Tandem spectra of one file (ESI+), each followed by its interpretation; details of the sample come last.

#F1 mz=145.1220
75.0438 : 8 (C3H7O2+ (C5H10 lost)); 89.0579 : 50; 97.0963 : 8; 103.0738 : 10 (C5H11O2+ (C3H6 lost)); 109.1005 : 8 (C8H13+ (2 H2O lost)); 115.0522 : 9; 119.0492 : 7; 122.0182 : 10; 140.0384 : 6; 145.1209 : 100 (precursor)
Annotation?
Ion C8H17O2+, likely [M+H]+ of C8H16O2; structure open. Eluted at 3.5 min.
Possible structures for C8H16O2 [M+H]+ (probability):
- octanoate, CCCCCCCC(=O)O 0.38
- Hexyl acetate, CCCCCCOC(C)=O 0.17
- Isobutyl butyrate, CCCC(=O)OCC(C)C 0.08
- not listed 0.37

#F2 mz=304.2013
176.0800 : 7 (C9H10N3O+); 190.1207 : 22 (C12H16NO+); 204.0753 : 7 (C10H10N3O2+); 205.0836 : 7; 208.1454 : 9; 245.1112 : 13; 248.1389 : 6 (C13H18N3O2+ (C4H8 lost)); 261.1266 : 6; 261.1488 : 12; 304.2014 : 100 (precursor)
What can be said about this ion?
Ion C17H26N3O2+, likely [M+H]+ of C17H25N3O2; structure open. This scan alone may not settle the call. Eluted at 3.5 min.

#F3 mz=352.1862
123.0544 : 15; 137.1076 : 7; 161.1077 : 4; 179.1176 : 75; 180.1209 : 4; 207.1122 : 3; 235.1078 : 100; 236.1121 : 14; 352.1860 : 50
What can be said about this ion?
Small ions: 137.1076 C8H13N2+. Formula candidates: C17H26N3O5+, score 0.22. Eluted at 3.2 min.

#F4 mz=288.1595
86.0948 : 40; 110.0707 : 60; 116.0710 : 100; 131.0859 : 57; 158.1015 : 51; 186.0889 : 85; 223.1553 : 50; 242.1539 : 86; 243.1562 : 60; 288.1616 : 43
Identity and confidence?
Ion C17H22NO3+, likely [M+H]+ of C17H21NO3; structure open. Eluted at 3.6 min.

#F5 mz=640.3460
183.1493 : 38 (C10H19N2O+); 192.0766 : 47 (C9H10N3O2+); 211.1436 : 59 (C11H19N2O2+); 220.0712 : 42 (C10H10N3O3+); 287.1506 : 85; 315.1450 : 67; 326.2078 : 100; 360.1921 : 55; 412.1985 : 75 (C21H26N5O4+); 525.2808 : 19
Which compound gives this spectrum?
Ion C32H46N7O7+, likely [M+H]+ of C32H45N7O7; structure open. Class: Carboxylic acids and derivatives. Eluted at 3.3 min.

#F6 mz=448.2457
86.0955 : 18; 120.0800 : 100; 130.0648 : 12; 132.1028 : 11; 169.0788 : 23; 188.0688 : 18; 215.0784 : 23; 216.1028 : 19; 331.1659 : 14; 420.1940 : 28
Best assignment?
Small ions: 132.1028 C6H14NO2+, 130.0648 C9H8N+, 86.0955 C5H12N+. Possible markers: 86.0955 (leucine or isoleucine immonium). Eluted at 3.3 min.

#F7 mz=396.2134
154.1223 : 30 (C9H16NO+); 194.1168 : 29 (C11H16NO2+); 223.1439 : 100 (C12H19N2O2+); 224.1466 : 11; 229.1560 : 9; 251.1387 : 12 (C13H19N2O3+); 269.1509 : 17; 279.1343 : 45 (C14H19N2O4+); 350.2062 : 11 (C18H28N3O4+ (CH2O2 lost)); 396.2129 : 25 (precursor)
Identity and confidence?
Ion C19H30N3O6+, likely [M+H]+ of C19H29N3O6; structure open. Class: Carboxylic acids and derivatives. Eluted at 3.0 min.

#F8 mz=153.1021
81.0426 : 6; 95.0631 : 5; 109.0815 : 7; 110.0817 : 7; 123.0895 : 29 (C7H11N2+ (CH2O lost)); 131.9630 : 5; 134.0737 : 5; 135.0895 : 45 (C8H11N2+ (H2O lost)); 150.0712 : 5; 153.1008 : 100 (precursor)
Identity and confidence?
Ion C8H13N2O+, likely [M+H]+ of C8H12N2O; structure open. Eluted at 3.5 min.
Possible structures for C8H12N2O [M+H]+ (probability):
- 5-(oxan-4-yl)-1H-pyrazole, c1cc(C2CCOCC2)[nH]n1 0.12
- 5-(oxan-4-yl)-1H-imidazole, c1ncc(C2CCOCC2)[nH]1 0.10
- not listed 0.78

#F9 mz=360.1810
103.0370 : 27 (C4H7O3+); 156.0791 : 33 (C11H10N+); 168.0800 : 31 (C12H10N+); 170.0956 : 20 (C12H12N+); 258.1494 : 28 (C16H20NO2+); 270.1487 : 70 (C17H20NO2+ (C3H6O3 lost)); 282.1485 : 47 (C18H20NO2+ (C2H6O3 lost)); 296.1656 : 27 (C19H22NO2+ (CH2O2 + H2O lost)); 300.1598 : 83 (C18H22NO3+ (C2H4O2 lost)); 360.1804 : 100
Identity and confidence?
Ion C20H26NO5+, likely [M+H]+ of C20H25NO5; structure open. Eluted at 3.2 min.

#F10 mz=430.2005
174.0582 : 25 (C7H12NO2S+); 180.1018 : 11 (C10H14NO2+); 202.0526 : 8 (C8H12NO3S+); 228.1044 : 6 (C11H18NO2S+); 229.1537 : 100 (C11H21N2O3+); 230.1566 : 16; 271.1109 : 6 (C12H19N2O3S+); 299.1075 : 18; 299.1759 : 7; 327.1743 : 11 (C16H27N2O3S+)
Identity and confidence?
Ion C19H32N3O6S+, likely [M+H]+ of C19H31N3O6S; structure open. Class: Carboxylic acids and derivatives. Eluted at 2.9 min.

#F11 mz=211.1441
86.0949 : 14 (C5H12N+); 98.0589 : 3 (C5H8NO+); 99.0643 : 2; 114.0914 : 3 (C6H12NO+ (C5H7NO lost)); 127.0841 : 2; 138.1321 : 3; 154.0720 : 4; 155.0799 : 3 (C7H11N2O2+ (C4H8 lost)); 183.1498 : 8 (C10H19N2O+ (CO lost)); 211.1430 : 100 (precursor)
What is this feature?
[M+H]+ of C11H18N2O2; a weak lead is Cyclo(proline-leucine), CC(C)CC1NC(=O)C2CCCN2C1=O or something close to it. Class: Carboxylic acids and derivatives. Eluted at 3.5 min.
Possible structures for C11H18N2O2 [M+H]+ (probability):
- Cyclo(proline-leucine), CC(C)CC1NC(=O)C2CCCN2C1=O 0.57
- CCCCC1NC(=O)C2CCCN2C1=O 0.04
- not listed 0.39

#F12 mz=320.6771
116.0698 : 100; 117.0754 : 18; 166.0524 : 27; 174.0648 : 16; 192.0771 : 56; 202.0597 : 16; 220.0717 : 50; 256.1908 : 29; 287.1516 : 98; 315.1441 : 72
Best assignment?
Small ions: 116.0698 C5H10NO2+. Eluted at 3.3 min.

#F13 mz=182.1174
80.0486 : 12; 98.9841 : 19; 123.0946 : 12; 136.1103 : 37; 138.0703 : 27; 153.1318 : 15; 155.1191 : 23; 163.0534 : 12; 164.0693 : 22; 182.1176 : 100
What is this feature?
Ion formula C10H16NO2+; adduct and structure open. Eluted at 3.3 min.

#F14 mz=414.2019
130.0645 : 18 (C9H8N+); 169.0764 : 42 (C11H9N2+); 172.1331 : 15 (C9H18NO2+); 182.1142 : 18 (C5H16N3O4+); 183.1111 : 15 (C9H15N2O2+); 188.0711 : 42 (C11H10NO2+); 299.1252 : 18 (C18H19O4+); 368.1961 : 30 (C21H26N3O3+ (CH2O2 lost)); 386.2072 : 57 (C21H28N3O4+ (CO lost)); 414.2016 : 100 (precursor)
Which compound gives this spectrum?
Ion C22H28N3O5+, likely [M+H]+ of C22H27N3O5; structure open. Eluted at 3.2 min.

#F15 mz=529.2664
130.0647 : 39 (C9H8N+); 131.0673 : 5; 227.1180 : 71 (C14H15N2O+); 228.1208 : 11; 229.1552 : 41 (C11H21N2O3+); 255.1127 : 100 (C15H15N2O2+); 256.1161 : 18; 283.1083 : 63; 284.1108 : 8; 380.1630 : 13 (C26H22NO2+)
Identity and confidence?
Tentative composition C27H37N4O7+. Another ion of the same compound would help confirm this. Eluted at 3.0 min.

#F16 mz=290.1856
86.0957 : 5 (C5H12N+); 148.0842 : 10; 176.0810 : 14 (C9H10N3O+); 204.0775 : 5 (C10H10N3O2+ (C6H14 lost)); 247.1330 : 10; 248.1387 : 42 (C13H18N3O2+ (C3H6 lost)); 249.1432 : 8; 251.1518 : 5; 288.1883 : 6; 290.1861 : 100 (precursor)
Which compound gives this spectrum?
Tentative composition C16H24N3O2+. This scan alone may not settle the call. Eluted at 3.2 min.

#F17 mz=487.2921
116.0701 : 19 (C5H10NO2+); 120.0805 : 23 (C8H10N+); 132.0803 : 42 (C9H10N+); 188.1439 : 63 (C13H18N+); 215.1389 : 100 (C10H19N2O3+); 229.1378 : 21; 245.1635 : 31 (C15H21N2O+); 273.1597 : 64 (C16H21N2O2+); 374.2046 : 35 (C20H28N3O4+); 487.2927 : 62 (precursor)
Best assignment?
Ion C26H39N4O5+, likely [M+H]+ of C26H38N4O5; structure open. Eluted at 2.9 min.

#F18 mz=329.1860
94.0274 : 6 (C5H4NO+); 148.0752 : 100 (C9H10NO+); 149.0766 : 7; 208.0962 : 63 (C11H14NO3+); 209.0989 : 9; 329.1854 : 74 (precursor)
Best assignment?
Tentative composition C19H25N2O3+. Eluted at 3.5 min.

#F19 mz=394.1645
103.0371 : 48 (C4H7O3+); 151.1225 : 36; 156.0798 : 36 (C11H10N+); 168.0791 : 35 (C12H10N+); 207.1116 : 29; 258.1236 : 38; 304.1328 : 67 (C20H18NO2+ (C3H6O3 lost)); 330.1455 : 43 (C22H20NO2+ (CH2O2 + H2O lost)); 334.1405 : 54 (C21H20NO3+ (C2H4O2 lost)); 394.1641 : 100 (precursor)
Best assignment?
Ion formula C23H24NO5+; adduct and structure open. This scan alone may not settle the call. Eluted at 3.2 min.

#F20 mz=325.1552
86.0969 : 7 (C5H12N+); 108.0441 : 7 (C6H6NO+); 116.0722 : 7; 120.0802 : 39 (C8H10N+); 132.0807 : 32 (C9H10N+); 178.0855 : 100 (C10H12NO2+); 179.0908 : 8; 185.1638 : 9; 276.1695 : 20; 325.1516 : 7 (precursor)
What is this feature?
Ion C19H21N2O3+, likely [M+H]+ of C19H20N2O3; structure open. Eluted at 3.1 min.
Possible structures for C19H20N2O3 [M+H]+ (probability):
- NC(Cc1ccccc1)C(=O)N1Cc2ccccc2CC1C(=O)O 0.48
- O=C(O)C(Cc1ccccc1)NC(=O)C1Cc2ccccc2CN1 0.14
- not listed 0.38

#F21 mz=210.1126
80.0500 : 37 (C5H6N+); 86.0943 : 40; 108.0434 : 36 (C6H6NO+); 114.0930 : 15; 136.1118 : 49 (C9H14N+ (C2H2O3 lost)); 150.0611 : 16; 154.0747 : 28; 164.1078 : 100 (C10H14NO+ (CH2O2 lost)); 182.1177 : 81 (C10H16NO2+ (CO lost)); 183.1481 : 18
Best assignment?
Ion C11H16NO3+, likely [M+H]+ of C11H15NO3; structure open. Eluted at 3.1 min.

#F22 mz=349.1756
86.0957 : 28 (C5H12N+); 120.0791 : 100 (C8H10N+); 121.0815 : 10; 149.0615 : 7; 156.1027 : 31 (C8H14NO2+); 166.0861 : 78 (C9H12NO2+); 167.0896 : 16; 188.1047 : 5 (C12H14NO+); 234.1531 : 6; 349.1745 : 24 (precursor)
Annotation?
Ion C18H25N2O5+, likely [M+H]+ of C18H24N2O5; structure open. Class: Carboxylic acids and derivatives. Eluted at 3.1 min.

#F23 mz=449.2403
123.0561 : 11 (C6H7N2O+); 179.1168 : 80 (C10H15N2O+); 180.1192 : 14; 207.1111 : 12 (C11H15N2O2+); 215.1390 : 100 (C10H19N2O3+); 216.1432 : 9; 235.1069 : 79 (C12H15N2O3+); 235.1425 : 10 (C13H19N2O2+); 236.1097 : 11; 447.2638 : 11
What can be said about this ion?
Ion C22H33N4O6+, likely [M+H]+ of C22H32N4O6; structure open. Eluted at 3.1 min.

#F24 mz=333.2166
86.0947 : 11 (C5H12N+); 119.0743 : 14; 121.0934 : 11; 131.0701 : 11 (C6H11O3+); 159.0916 : 16 (C10H11N2+); 174.1250 : 31; 220.1336 : 100 (C13H18NO2+); 234.1469 : 15 (C14H20NO2+ (C5H9NO lost)); 290.1636 : 13; 333.2117 : 12
Annotation?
Ion C19H29N2O3+, likely [M+H]+ of C19H28N2O3; structure open. This scan alone may not settle the call. Eluted at 3.7 min.

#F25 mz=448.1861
130.0642 : 29 (C9H8N+); 144.0804 : 17 (C10H10N+); 169.0728 : 24; 170.0930 : 20; 188.0713 : 21 (C11H10NO2+); 206.1152 : 18 (C12H16NO2+); 215.0787 : 23 (C12H11N2O2+); 216.0992 : 26 (C13H14NO2+); 420.1904 : 50 (C24H26N3O4+ (CO lost)); 448.1853 : 100 (precursor)
What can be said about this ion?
Tentative composition C25H26N3O5+. Eluted at 3.3 min.

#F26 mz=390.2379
120.0800 : 30 (C8H10N+); 132.0800 : 62 (C9H10N+); 188.1432 : 100 (C13H18N+); 189.1457 : 13; 231.1480 : 11 (C14H19N2O+); 245.1645 : 18 (C15H21N2O+); 273.1592 : 32 (C16H21N2O2+); 277.1545 : 92; 278.1580 : 13; 390.2378 : 66 (precursor)
Which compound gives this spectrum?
Tentative composition C21H32N3O4+. Eluted at 3.1 min.

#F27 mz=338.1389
116.0698 : 21 (C5H10NO2+); 146.0599 : 15 (C9H8NO+); 222.1225 : 19; 232.0704 : 16; 260.1101 : 15; 268.1332 : 18 (C17H18NO2+ (C3H2O2 lost)); 274.1229 : 55 (C19H16NO+ (CH2O2 + H2O lost)); 320.1287 : 100 (C20H18NO3+ (H2O lost)); 327.1458 : 14; 338.1368 : 53 (precursor)
Best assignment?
Tentative composition C20H20NO4+. Eluted at 3.1 min.

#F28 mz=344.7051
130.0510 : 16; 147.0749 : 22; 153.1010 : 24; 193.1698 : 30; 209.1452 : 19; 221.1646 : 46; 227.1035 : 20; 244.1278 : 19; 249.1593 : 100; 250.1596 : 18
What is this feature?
No confident match or formula. Eluted at 3.2 min.

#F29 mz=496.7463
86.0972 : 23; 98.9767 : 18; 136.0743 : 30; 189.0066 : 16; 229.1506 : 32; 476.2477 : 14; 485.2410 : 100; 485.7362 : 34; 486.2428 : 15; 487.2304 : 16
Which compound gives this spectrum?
Small ions: 86.0972 C5H12N+. Possible markers: 86.0972 (leucine or isoleucine immonium). Eluted at 3.6 min.

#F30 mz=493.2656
194.1170 : 100 (C11H16NO2+); 223.1436 : 51 (C12H19N2O2+); 251.1386 : 11 (C13H19N2O3+); 269.1495 : 11; 279.1334 : 72 (C14H19N2O4+); 280.1358 : 11; 348.1907 : 18; 376.1867 : 31 (C19H26N3O5+); 447.2612 : 14 (C23H35N4O5+ (CH2O2 lost)); 493.2648 : 22 (precursor)
What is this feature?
Ion C24H37N4O7+, likely [M+H]+ of C24H36N4O7; structure open. Eluted at 3.1 min.

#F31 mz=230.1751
86.0955 : 69 (C5H12N+); 99.0797 : 24 (C6H11O+); 132.1007 : 100 (C6H14NO2+ (C6H10O lost)); 133.1046 : 12; 184.1718 : 13; 230.1773 : 9
Identity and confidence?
Ion C12H24NO3+, likely [M+H]+ of C12H23NO3; structure open. Class: Carboxylic acids and derivatives. This scan alone may not settle the call. Eluted at 3.2 min.

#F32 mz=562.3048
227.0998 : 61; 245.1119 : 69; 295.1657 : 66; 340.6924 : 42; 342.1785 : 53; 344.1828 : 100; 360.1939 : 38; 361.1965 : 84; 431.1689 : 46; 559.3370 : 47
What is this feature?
Unassigned. Eluted at 3.5 min.

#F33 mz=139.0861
83.0854 : 4 (C6H11+ (CN2O lost)); 94.0667 : 4; 97.0702 : 3; 108.0583 : 5; 109.0744 : 17 (C6H9N2+ (CH2O lost)); 110.0768 : 4; 110.0944 : 4; 111.0891 : 4; 121.0746 : 37 (C7H9N2+ (H2O lost)); 139.0853 : 100 (precursor)
Best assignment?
Ion C7H11N2O+, likely [M+H]+ of C7H10N2O; structure open. Eluted at 3.5 min.
Possible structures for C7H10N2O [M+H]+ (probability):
- (3,4-diaminophenyl)methanol, Nc1ccc(CO)cc1N 0.10
- (5-cyclopropyl-1H-imidazol-2-yl)methanol, OCc1ncc(C2CC2)[nH]1 0.05
- (5-ethenyl-1-methylimidazol-2-yl)methanol, C=Cc1cnc(CO)n1C 0.04
- not listed 0.81

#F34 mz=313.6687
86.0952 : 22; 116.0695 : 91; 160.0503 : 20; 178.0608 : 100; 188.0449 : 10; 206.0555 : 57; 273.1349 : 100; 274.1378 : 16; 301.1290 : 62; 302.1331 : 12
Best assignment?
Small ions: 86.0952 C5H12N+. Possible markers: 86.0952 (leucine or isoleucine immonium). Eluted at 3.1 min.

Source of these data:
Organism or sample type: Escherichia coli
Acquired on: maXis 4G
This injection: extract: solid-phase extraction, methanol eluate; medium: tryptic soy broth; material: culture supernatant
Data set: AMG Bloom Attack
